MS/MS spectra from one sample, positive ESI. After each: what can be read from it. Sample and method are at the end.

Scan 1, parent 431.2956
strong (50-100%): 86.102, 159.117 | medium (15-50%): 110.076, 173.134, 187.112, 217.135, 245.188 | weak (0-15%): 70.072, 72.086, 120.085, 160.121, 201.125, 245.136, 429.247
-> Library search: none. No formula scored well. Eluted at 225 s.

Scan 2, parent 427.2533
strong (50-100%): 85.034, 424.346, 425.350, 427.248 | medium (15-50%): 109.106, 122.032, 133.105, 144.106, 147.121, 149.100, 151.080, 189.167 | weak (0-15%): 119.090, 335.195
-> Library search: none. No formula scored well. Eluted at 402 s.

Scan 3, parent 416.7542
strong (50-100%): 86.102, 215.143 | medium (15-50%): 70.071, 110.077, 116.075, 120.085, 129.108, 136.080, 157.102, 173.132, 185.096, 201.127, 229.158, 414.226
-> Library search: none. No formula scored well. Eluted at 182 s.

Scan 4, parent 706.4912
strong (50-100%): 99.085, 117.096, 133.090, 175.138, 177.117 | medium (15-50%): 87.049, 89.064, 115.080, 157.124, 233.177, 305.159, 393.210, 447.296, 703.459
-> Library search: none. No formula scored well. Eluted at 537 s.

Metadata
Organism or sample type: Mus musculus
MS platform: impact
Infection phase: post
Treatment: Trypanosoma cruzi infection (CL+Luc)
Extract: 50% methanol
Method: LC-MS C18 positive ESI, maXis Impact
Time: day 14 post-infection
Health: Chagas disease (infected)
Latitude and longitude as deposited: 32.84 N, 117.26 W
Material: feces
